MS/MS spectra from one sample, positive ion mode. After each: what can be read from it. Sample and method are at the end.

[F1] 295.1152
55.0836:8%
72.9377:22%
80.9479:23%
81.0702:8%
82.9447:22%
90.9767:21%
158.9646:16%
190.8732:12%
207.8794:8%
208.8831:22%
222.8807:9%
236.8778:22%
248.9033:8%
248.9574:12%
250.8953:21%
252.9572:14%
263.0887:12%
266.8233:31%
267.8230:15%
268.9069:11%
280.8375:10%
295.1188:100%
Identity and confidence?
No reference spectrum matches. No formula scored well. Losses from the precursor: CH4O to 263.0887. Fragments with one fitting formula: 81.0702 C6H9+. Eluted at 16.6 min. CE 32.

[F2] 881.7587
67.0544:3% "C5H7+"
69.0702:3% "C5H9+"
71.0858:3% "C5H11+"
81.0699:4% "C6H9+"
83.0859:3% "C6H11+"
85.1012:3% "C6H13+"
95.0858:6% "C7H11+"
97.1015:2% "C7H13+"
97.9657:4%
97.9820:1%
109.1016:3% "C8H13+"
121.1018:2% "C9H13+"
123.1183:1%
575.5081:3%
577.5240:4%
579.5321:2% "C35H72NaO4+"
597.4896:3%
599.5042:6% "C39H67O4+"
601.5259:3%
603.5330:5%
625.5127:7%
881.7585:100% "C55H102NaO6+ (precursor)"
Annotation?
Ion formula C55H102NaO6+; adduct and structure open. Likely class: Glycerolipids. Eluted at 16.6 min. CE 32.

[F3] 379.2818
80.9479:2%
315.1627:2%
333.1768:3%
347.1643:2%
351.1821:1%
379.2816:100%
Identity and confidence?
Ion formula C21H40NaO4+; adduct and structure open. Another ion of the same compound would help confirm this. Eluted at 16.6 min. CE 32.

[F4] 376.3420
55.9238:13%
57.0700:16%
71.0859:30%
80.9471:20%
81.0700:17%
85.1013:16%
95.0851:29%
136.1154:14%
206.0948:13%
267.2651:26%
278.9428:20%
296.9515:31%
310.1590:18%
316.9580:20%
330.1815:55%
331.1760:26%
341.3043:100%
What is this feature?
Probably MG 18:0, C21H42O4, as [M+NH4]+. Eluted at 16.6 min. CE 32.

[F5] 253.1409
57.0703:11% "C4H9+ (C8H13NaO4 lost)"
74.9379:13%
80.9479:6%
85.0655:4% "C5H9O+ (C7H13NaO3 lost)"
87.0807:18% "C5H11O+ (C7H11NaO3 lost)"
97.0285:5% "C5H5O2+ (C7H17NaO2 lost)"
98.9844:31%
109.1021:5% "C8H13+ (C4H9NaO4 lost)"
118.9803:6%
123.0432:8% "C7H7O2+ (C5H15NaO2 lost)"
141.0547:26% "C7H9O3+ (C5H13NaO lost)"
144.9961:5%
163.0055:7%
175.0068:14%
179.1079:11%
197.1175:76% "C11H17O3+ (CH5NaO lost)"
210.8841:15%
221.0121:6%
221.1144:9% "C11H18NaO3+ (CH4O lost)"
221.1558:6%
228.8967:7%
253.1415:100% "C12H22NaO4+ (precursor)"
Annotation?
Tentative composition C12H22NaO4+. The spectrum may be mixed. Eluted at 16.6 min. CE 32.
Ranked candidates for C12H22O4 [M+Na]+: Dodecanedioic acid, O=C(O)CCCCCCCCCCC(=O)O: 40% | other: 60%

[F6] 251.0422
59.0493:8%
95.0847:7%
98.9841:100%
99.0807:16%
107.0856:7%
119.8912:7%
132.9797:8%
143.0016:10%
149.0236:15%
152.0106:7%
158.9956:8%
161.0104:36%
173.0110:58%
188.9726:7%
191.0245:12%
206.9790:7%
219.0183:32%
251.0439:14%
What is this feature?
Likely metal adduct ion. The spectrum may be mixed. Eluted at 16.6 min. CE 32.

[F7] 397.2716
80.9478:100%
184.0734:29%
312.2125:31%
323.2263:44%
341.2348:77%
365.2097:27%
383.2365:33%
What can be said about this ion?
Ion formula C21H42KO4+; adduct and structure open. Another ion of the same compound would help confirm this. Some main peaks are unassigned, so the spectrum may be mixed. Eluted at 16.6 min. CE 32.

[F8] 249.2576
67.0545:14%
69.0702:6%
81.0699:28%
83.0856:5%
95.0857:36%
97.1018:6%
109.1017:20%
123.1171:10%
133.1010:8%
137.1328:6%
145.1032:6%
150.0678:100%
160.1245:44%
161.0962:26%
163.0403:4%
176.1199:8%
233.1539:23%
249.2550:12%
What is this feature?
Ion formula C18H33+; adduct and structure open. The spectrum may be mixed. Eluted at 16.6 min. CE 32.

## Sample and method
Sample origin: Homo sapiens
Mass spectrometer: Thermo Q Exactive HF-X Orbitrap
Preparation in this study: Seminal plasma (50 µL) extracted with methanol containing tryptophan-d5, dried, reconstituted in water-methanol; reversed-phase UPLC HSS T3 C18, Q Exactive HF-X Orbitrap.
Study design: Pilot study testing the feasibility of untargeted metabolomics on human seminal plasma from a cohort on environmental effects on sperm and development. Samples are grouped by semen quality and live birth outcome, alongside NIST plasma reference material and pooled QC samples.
Run details: clinical group: normal semen quality; birth outcome: Not-live birth; material: seminal plasma; chromatography: Reversed phase; Acquity UPLC HSS T3 C18 (100 x 2.1mm, 1.8um)
Project: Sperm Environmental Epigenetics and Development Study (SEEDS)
